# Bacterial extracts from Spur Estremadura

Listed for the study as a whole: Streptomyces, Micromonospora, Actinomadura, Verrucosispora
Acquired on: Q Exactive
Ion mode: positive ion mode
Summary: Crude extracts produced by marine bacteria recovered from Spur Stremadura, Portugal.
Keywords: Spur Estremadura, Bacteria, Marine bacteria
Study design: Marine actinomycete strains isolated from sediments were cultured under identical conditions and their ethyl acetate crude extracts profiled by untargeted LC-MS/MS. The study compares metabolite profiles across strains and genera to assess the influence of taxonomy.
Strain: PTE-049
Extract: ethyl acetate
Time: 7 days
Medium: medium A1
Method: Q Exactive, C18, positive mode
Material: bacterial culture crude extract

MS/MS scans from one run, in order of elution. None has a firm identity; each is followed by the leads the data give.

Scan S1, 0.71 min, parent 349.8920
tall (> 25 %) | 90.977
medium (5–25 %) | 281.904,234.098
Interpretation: Reads as inorganic or metal-containing ion.

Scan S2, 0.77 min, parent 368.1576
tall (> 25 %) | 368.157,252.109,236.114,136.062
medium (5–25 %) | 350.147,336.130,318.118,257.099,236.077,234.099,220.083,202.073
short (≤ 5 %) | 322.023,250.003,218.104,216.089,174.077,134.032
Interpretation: Losses from the precursor: H2O to 350.147. Small ions: 174.077 C8H8N5+, 136.062 C5H6N5+. Often a marker: 136.062 (protonated adenine); isomers are possible. No formula scored well. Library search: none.

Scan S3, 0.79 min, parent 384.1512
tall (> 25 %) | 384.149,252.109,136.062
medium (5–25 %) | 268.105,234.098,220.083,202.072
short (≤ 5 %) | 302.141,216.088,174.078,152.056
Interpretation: Ion C15H22N5O7+, likely [M+H]+ of C15H21N5O7; structure open. Class: Purine nucleosides.
Structure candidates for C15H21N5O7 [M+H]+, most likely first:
- COC(=O)CC(O)CNc1ncnc2c1ncn2C1OC(CO)C(O)C1O (in silico), p=0.15
- something else, p=0.85
Annotated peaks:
- m/z 384.149 C15H22N5O7+ precursor
- m/z 268.105 C10H14N5O4+
- m/z 252.109 C10H14N5O3+
- m/z 216.088 C10H10N5O+
- m/z 202.072 C9H8N5O+
- m/z 152.056 C5H6N5O+
- m/z 136.062 C5H6N5+

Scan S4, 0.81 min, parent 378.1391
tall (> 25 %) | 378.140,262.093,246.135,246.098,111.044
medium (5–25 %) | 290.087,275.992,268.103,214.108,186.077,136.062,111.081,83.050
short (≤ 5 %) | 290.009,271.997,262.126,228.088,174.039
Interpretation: Losses from the precursor: C5H8O4 to 246.098. Small ions: 136.062 C5H6N5+, 111.081 C7H11O+, 111.044 C6H7O2+, 83.050 C5H7O+. Often a marker: 136.062 (protonated adenine); isomers are possible. No formula scored well. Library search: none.

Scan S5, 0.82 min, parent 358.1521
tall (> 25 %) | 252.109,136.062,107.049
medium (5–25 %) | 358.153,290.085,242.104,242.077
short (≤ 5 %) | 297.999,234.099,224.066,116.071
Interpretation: Tentatively OCC1OC(n2cnc3c(NCc4ccc(O)cc4)ncnc32)CC1O or a related isomer (C17H19N5O4, [M+H]+). Class: Purine nucleosides.
Structure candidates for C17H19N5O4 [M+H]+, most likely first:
- OCC1OC(n2cnc3c(NCc4ccc(O)cc4)ncnc32)CC1O, p=0.41
- something else, p=0.59
Annotated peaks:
- m/z 358.153 C17H20N5O4+ precursor
- m/z 252.109 C10H14N5O3+
- m/z 242.104 C12H12N5O+
- m/z 234.099 C10H12N5O2+
- m/z 224.066 C9H10N3O4+
- m/z 136.062 C5H6N5+
- m/z 107.049 C7H7O+

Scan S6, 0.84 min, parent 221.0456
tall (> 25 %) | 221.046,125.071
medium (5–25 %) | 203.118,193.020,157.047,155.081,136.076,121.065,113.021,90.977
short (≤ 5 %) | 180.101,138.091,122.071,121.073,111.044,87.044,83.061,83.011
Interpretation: Small ions: 111.044 C6H7O2+, 83.061 C4H7N2+. No formula scored well. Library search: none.

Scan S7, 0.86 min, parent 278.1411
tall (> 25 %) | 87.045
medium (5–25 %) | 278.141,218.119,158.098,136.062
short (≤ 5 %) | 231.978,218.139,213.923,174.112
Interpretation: Tentative composition C12H22NO6+. Class: Carboxylic acids and derivatives. What was isolated is the M+2 isotope of that ion.

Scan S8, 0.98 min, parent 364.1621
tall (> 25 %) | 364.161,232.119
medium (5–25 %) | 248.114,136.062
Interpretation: Ion C16H22N5O5+, likely [M+H]+ of C16H21N5O5; structure open.
Structure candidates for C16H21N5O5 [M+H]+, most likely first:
- CC1=CCC(C)(Nc2ncnc3c2ncn3C2OC(CO)C(O)C2O)O1, p=0.19
- OCC1OC(n2cnc3c(NC4CCC5OC5C4)ncnc32)C(O)C1O, p=0.06
- OCC1OC(n2cnc3c(NC4CC5CCC4O5)ncnc32)C(O)C1O, p=0.04
- something else, p=0.71
Annotated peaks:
- m/z 364.161 C16H22N5O5+ precursor
- m/z 248.114 C11H14N5O2+
- m/z 232.119 C11H14N5O+
- m/z 136.062 C5H6N5+

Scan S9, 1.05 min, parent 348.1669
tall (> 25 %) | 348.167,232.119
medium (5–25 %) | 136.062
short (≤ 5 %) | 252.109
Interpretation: Ion C16H22N5O4+, likely [M+H]+ of C16H21N5O4; structure open. Class: Purine nucleosides.
Annotated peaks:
- m/z 348.167 C16H22N5O4+ precursor
- m/z 252.109 C10H14N5O3+
- m/z 232.119 C11H14N5O+
- m/z 136.062 C5H6N5+

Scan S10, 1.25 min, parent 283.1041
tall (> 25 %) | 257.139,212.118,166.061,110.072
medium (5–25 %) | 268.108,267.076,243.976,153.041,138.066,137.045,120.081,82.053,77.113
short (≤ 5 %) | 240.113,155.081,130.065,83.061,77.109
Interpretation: Small ions: 138.066 C6H8N3O+, 120.081 C8H10N+. Often a marker: 120.081 (phenylalanine immonium); isomers are possible. No formula scored well. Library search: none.

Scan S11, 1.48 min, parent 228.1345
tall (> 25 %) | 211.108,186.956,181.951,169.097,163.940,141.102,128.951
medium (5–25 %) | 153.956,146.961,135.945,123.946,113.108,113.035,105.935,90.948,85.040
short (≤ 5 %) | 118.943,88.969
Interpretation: Ion C10H18N3O3+, likely [M+H]+ of C10H17N3O3; structure open. Much of the strong signal is not assigned to this ion.

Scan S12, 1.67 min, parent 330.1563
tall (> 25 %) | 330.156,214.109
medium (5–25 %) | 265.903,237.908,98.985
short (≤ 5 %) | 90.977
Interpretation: Tentative composition C16H20N5O3+.
Annotated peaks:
- m/z 330.156 C16H20N5O3+ precursor
- m/z 214.109 C11H12N5+

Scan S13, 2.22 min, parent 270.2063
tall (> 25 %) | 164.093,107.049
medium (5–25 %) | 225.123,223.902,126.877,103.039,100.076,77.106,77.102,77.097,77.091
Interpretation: Small ions: 103.039 C4H7O3+, 100.076 C5H10NO+. No formula scored well. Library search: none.

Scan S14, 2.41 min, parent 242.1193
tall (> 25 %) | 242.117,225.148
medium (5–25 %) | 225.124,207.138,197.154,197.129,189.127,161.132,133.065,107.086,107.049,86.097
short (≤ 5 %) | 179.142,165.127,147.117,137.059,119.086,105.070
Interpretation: Small ions: 161.132 C12H17+, 147.117 C11H15+, 119.086 C9H11+, 107.086 C8H11+, 107.049 C7H7O+, 105.070 C8H9+, 86.097 C5H12N+. Often a marker: 86.097 (leucine or isoleucine immonium); isomers are possible. No formula scored well. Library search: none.

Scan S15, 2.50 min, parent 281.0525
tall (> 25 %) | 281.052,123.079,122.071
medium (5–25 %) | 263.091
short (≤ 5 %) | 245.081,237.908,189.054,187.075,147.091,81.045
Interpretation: Small ions: 122.071 C6H8N3+, 81.045 C4H5N2+. No formula scored well. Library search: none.

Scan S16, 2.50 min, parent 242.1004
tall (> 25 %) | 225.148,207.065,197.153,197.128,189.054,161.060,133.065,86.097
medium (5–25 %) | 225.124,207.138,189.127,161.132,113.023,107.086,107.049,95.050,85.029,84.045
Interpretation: Small ions: 113.023 C5H5O3+, 86.097 C5H12N+, 85.029 C4H5O2+, 84.045 C4H6NO+. Often a marker: 86.097 (leucine or isoleucine immonium); isomers are possible. No formula scored well. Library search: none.

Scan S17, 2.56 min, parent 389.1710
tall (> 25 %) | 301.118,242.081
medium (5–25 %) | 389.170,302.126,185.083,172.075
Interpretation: Tentative composition C20H25N2O6+.
Annotated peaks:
- m/z 389.170 C20H25N2O6+ precursor
- m/z 302.126 C16H18N2O4+•
- m/z 301.118 C16H17N2O4+
- m/z 242.081 C14H12NO3+
- m/z 185.083 C12H11NO+•
- m/z 172.075 C11H10NO+

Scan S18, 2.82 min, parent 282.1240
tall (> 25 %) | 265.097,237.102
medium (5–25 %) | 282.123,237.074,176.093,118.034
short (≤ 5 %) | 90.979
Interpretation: Ion C16H16N3O2+, likely [M+H]+ of C16H15N3O2; structure open.
Structure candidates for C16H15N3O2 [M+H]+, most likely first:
- O=C1NC(=Cc2c[nH]c3ccccc23)C(=O)N2CCCC12, p=0.27
- something else, p=0.73
Annotated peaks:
- m/z 282.123 C16H16N3O2+ precursor
- m/z 265.097 C16H13N2O2+
- m/z 237.102 C15H13N2O+

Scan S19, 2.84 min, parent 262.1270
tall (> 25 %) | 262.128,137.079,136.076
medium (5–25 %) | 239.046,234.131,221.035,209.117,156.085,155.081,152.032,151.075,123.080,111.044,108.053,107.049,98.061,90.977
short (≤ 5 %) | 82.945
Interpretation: Ion formula C14H17N2O3+; adduct and structure open. What was isolated is the M+1 isotope of that ion.

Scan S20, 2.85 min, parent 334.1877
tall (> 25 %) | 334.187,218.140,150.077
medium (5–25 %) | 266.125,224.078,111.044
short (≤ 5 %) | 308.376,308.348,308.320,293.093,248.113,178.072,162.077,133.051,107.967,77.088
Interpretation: Tentative composition C16H24N5O3+.
Structure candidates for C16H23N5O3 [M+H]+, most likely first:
- Cc1nc(NC2CCCC2)c2ncn(C3CC(O)C(CO)O3)c2n1, p=0.14
- something else, p=0.86
Annotated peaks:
- m/z 334.187 C16H24N5O3+ precursor
- m/z 266.125 C11H16N5O3+
- m/z 224.078 C8H10N5O3+
- m/z 218.140 C11H16N5+
- m/z 178.072 C7H8N5O+
- m/z 162.077 C7H8N5+
- m/z 150.077 C6H8N5+
- m/z 111.044 C6H7O2+

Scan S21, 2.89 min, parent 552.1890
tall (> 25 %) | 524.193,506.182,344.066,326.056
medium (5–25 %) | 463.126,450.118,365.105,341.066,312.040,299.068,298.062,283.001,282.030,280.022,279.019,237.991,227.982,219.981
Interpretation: Losses from the precursor: CO to 524.193, CH2O2 to 506.182. No formula scored well. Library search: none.

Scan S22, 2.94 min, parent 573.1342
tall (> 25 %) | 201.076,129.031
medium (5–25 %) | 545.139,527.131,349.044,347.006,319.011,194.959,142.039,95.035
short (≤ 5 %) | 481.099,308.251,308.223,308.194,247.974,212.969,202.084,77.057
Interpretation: Losses from the precursor: CO to 545.139. Small ions: 95.035 C3H3N4+. No formula scored well. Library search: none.

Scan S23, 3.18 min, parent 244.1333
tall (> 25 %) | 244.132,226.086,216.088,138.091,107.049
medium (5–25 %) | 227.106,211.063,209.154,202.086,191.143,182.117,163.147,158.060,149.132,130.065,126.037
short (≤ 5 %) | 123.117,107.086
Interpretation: Ion C15H18NO2+, likely [M+H]+ of C15H17NO2; structure open.
Annotated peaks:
- m/z 244.132 C15H18NO2+ precursor
- m/z 227.106 C15H15O2+
- m/z 202.086 C12H12NO2+
- m/z 158.060 C10H8NO+
- m/z 138.091 C8H12NO+
- m/z 130.065 C9H8N+
- m/z 123.117 C9H15+
- m/z 107.049 C7H7O+

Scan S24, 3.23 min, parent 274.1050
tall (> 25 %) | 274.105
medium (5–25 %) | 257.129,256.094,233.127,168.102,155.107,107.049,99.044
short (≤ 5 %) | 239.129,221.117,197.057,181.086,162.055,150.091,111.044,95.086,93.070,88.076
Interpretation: Tentative composition C13H17NNaO4+.
Annotated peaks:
- m/z 274.105 C13H17NNaO4+ precursor
- m/z 256.094 C13H15NNaO3+
- m/z 221.117 C13H17O3+
- m/z 197.057 C11H10NaO2+
- m/z 181.086 C10H13O3+
- m/z 168.102 C9H14NO2+
- m/z 162.055 C9H8NO2+
- m/z 155.107 C9H15O2+
- m/z 150.091 C9H12NO+
- m/z 111.044 C6H7O2+
- m/z 107.049 C7H7O+
- m/z 99.044 C5H7O2+
- m/z 95.086 C7H11+
- m/z 93.070 C7H9+
- m/z 88.076 C4H10NO+

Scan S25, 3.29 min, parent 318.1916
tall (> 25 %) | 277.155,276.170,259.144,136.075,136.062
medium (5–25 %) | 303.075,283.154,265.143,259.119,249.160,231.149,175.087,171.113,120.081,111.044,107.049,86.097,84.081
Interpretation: Losses from the precursor: H2O + NH3 to 283.154. Small ions: 111.044 C6H7O2+, 107.049 C7H7O+, 86.097 C5H12N+, 84.081 C5H10N+. Often a marker: 86.097 (leucine or isoleucine immonium), 84.081 (lysine or pipecolate immonium); isomers are possible. No formula scored well. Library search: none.
